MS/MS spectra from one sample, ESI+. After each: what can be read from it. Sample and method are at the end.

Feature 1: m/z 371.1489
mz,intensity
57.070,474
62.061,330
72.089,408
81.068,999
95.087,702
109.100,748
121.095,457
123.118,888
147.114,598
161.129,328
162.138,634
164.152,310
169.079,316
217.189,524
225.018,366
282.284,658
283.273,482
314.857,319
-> Low-mass fragments fit 62.061 C2H8NO+, 57.070 C4H9+. Elutes at 12.9 min.

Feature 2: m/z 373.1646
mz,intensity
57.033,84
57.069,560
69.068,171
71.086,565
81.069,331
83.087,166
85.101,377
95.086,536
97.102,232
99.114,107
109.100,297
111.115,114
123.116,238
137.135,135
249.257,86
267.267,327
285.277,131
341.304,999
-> Low-mass fragments fit 123.116 C9H15+, 95.086 C7H11+, 85.101 C6H13+, 81.069 C6H9+, 71.086 C5H11+, 57.069 C4H9+, 57.033 C3H5O+. Elutes at 12.9 min.

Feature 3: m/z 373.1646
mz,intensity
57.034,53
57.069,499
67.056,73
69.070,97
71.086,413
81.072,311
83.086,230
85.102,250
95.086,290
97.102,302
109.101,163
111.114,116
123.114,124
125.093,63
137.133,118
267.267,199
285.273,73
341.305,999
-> Low-mass fragments fit 109.101 C8H13+, 97.102 C7H13+, 95.086 C7H11+, 85.102 C6H13+, 71.086 C5H11+, 69.070 C5H9+, 57.069 C4H9+, 57.034 C3H5O+. Elutes at 13.0 min.

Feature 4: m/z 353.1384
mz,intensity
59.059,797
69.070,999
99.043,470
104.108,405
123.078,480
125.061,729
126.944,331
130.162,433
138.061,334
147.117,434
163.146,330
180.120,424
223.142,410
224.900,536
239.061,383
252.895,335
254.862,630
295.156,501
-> Low-mass fragments fit 147.117 C11H15+, 69.070 C5H9+, 59.059 C2H7N2+. Elutes at 13.0 min.

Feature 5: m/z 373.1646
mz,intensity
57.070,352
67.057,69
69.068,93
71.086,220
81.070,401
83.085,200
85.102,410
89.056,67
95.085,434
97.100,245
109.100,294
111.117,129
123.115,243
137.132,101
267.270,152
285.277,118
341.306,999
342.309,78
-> Low-mass fragments fit 137.132 C10H17+, 111.117 C8H15+, 97.100 C7H13+, 95.085 C7H11+, 85.102 C6H13+, 83.085 C6H11+, 81.070 C6H9+, 71.086 C5H11+, 57.070 C4H9+. Elutes at 13.0 min.

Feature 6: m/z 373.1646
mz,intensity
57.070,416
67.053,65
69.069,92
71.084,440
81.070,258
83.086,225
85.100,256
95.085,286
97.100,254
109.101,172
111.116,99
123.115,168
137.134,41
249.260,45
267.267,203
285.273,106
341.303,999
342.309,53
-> Low-mass fragments fit 111.116 C8H15+, 109.101 C8H13+, 97.100 C7H13+, 95.085 C7H11+, 85.100 C6H13+, 83.086 C6H11+, 81.070 C6H9+, 69.069 C5H9+, 67.053 C5H7+, 57.070 C4H9+. Elutes at 13.1 min.

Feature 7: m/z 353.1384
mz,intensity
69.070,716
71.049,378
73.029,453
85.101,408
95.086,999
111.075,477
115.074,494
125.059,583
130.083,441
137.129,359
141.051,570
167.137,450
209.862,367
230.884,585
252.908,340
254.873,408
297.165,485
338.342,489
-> Best ion formula, uncertain: C21H21O5+. Much of the strong signal is not assigned to this ion. Elutes at 13.1 min.

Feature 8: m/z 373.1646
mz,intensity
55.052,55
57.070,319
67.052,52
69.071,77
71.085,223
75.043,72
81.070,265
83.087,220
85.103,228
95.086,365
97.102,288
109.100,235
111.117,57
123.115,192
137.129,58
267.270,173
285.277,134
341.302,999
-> Low-mass fragments fit 111.117 C8H15+, 109.100 C8H13+, 97.102 C7H13+, 95.086 C7H11+, 81.070 C6H9+, 75.043 C3H7O2+, 71.085 C5H11+, 69.071 C5H9+, 57.070 C4H9+. Elutes at 13.2 min.

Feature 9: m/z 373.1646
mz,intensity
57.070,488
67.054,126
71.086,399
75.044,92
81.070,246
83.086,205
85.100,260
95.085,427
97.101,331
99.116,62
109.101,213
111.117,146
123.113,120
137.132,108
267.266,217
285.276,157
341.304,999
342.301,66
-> Low-mass fragments fit 137.132 C10H17+, 111.117 C8H15+, 109.101 C8H13+, 99.116 C7H15+, 97.101 C7H13+, 95.085 C7H11+, 85.100 C6H13+, 83.086 C6H11+, 81.070 C6H9+, 75.044 C3H7O2+, 71.086 C5H11+, 67.054 C5H7+, 57.070 C4H9+. Elutes at 13.2 min.

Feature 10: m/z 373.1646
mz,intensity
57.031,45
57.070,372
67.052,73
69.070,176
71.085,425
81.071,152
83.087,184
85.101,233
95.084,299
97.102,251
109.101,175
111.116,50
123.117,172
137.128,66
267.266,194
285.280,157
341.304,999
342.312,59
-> Low-mass fragments fit 123.117 C9H15+, 111.116 C8H15+, 109.101 C8H13+, 85.101 C6H13+, 81.071 C6H9+, 71.085 C5H11+, 69.070 C5H9+, 57.070 C4H9+. Elutes at 13.3 min.

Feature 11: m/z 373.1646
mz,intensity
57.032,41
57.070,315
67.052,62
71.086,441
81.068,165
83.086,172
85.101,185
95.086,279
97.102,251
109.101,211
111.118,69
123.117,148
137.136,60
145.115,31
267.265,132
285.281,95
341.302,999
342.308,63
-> Low-mass fragments fit 123.117 C9H15+, 111.118 C8H15+, 109.101 C8H13+, 97.102 C7H13+, 95.086 C7H11+, 85.101 C6H13+, 83.086 C6H11+, 71.086 C5H11+, 57.070 C4H9+. Elutes at 13.3 min.

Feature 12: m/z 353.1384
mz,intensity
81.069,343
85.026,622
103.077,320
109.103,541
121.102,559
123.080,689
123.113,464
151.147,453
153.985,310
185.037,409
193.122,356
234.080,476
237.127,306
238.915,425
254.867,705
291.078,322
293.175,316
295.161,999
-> Low-mass fragments fit 121.102 C9H13+, 81.069 C6H9+. Elutes at 13.3 min.

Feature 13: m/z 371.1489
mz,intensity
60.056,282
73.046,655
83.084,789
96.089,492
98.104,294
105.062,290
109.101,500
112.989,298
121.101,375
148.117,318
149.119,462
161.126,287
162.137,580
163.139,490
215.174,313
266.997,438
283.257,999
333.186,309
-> Low-mass fragments fit 121.101 C9H13+, 109.101 C8H13+, 83.084 C6H11+. Elutes at 13.4 min.

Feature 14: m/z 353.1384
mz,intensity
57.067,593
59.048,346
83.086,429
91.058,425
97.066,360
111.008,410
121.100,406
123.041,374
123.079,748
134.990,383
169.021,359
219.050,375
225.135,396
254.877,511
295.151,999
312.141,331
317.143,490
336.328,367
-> Low-mass fragments fit 111.008 C5H3O3+, 83.086 C6H11+, 59.048 C3H7O+. Elutes at 13.4 min.

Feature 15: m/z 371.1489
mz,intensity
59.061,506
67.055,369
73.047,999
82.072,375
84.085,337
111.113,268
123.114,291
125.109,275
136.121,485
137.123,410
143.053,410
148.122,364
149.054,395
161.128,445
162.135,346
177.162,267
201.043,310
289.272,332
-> Low-mass fragments fit 67.055 C5H7+, 59.061 C2H7N2+. Elutes at 13.4 min.

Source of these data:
Organism: Homo sapiens
MS platform: 6520 Quadrupole Time-of-Flight LC/MS
Study design: In vitro metabolism of curcumin by human liver microsomes, analysed by LC-MS to detect curcumin metabolites.
Preparation in this study: Curcumin incubated with human liver microsomes in vitro; analysed by LC-QTOF MS on an Agilent 6520.
Setting: in vitro incubation
Treatment: curcumin
Material: human liver microsomes
Dataset: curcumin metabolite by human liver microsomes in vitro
Tags: curcumin, metabolite
MassIVE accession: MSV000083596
